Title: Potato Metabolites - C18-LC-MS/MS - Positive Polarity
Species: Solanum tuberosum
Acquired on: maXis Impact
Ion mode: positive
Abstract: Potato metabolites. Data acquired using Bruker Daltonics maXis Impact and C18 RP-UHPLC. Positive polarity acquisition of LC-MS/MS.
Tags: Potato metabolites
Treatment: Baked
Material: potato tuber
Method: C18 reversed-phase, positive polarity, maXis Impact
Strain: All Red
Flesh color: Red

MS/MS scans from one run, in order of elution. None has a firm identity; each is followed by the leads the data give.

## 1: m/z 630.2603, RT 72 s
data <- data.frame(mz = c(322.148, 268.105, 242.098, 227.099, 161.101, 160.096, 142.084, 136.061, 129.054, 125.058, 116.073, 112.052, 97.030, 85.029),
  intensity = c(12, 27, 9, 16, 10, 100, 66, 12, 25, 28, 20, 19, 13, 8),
  ann = c("C13H24NO8+", NA, "C18H12N+", NA, NA, "C7H14NO3+", NA, "C4H10NO4+", "C6H9O3+", NA, NA, NA, NA, "C4H5O2+"))
Call: Ion formula probably C25H44NO17+.

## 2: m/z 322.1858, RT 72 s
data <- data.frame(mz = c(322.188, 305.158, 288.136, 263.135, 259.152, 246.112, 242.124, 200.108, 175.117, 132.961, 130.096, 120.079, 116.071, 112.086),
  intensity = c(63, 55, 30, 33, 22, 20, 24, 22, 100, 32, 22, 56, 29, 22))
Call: Ion formula probably C15H24N5O3+.

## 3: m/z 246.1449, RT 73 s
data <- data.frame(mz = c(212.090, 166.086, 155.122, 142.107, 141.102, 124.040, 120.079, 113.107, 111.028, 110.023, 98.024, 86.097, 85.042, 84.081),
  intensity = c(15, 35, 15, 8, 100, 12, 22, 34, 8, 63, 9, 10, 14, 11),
  ann = c(NA, "C9H12NO2+ (loss of CH8N2O2)", NA, NA, "C7H13N2O+ (loss of C3H7NO3)", "C6H6NO2+ (loss of C4H14N2O2)", NA, "C6H13N2+ (loss of C4H7NO4)", NA, "C5H4NO2+ (loss of C5H16N2O2)", "C4H4NO2+ (loss of C6H16N2O2)", "C5H12N+ (loss of C5H8N2O4)", NA, "C5H10N+ (loss of C5H10N2O4)"))
Call: [M+H]+ of C10H19N3O4; a weak lead is Asn-Leu, CC(C)CC(NC(=O)C(N)CC(N)=O)C(=O)O or something close to it. Likely class: Carboxylic acids and derivatives.
Chance of each structure for C10H19N3O4 [M+H]+: Asn-Leu, CC(C)CC(NC(=O)C(N)CC(N)=O)C(=O)O (0.62); Asparaginyl-Isoleucine, CCC(C)C(NC(=O)C(N)CC(N)=O)C(=O)O (0.04); something else (0.34)
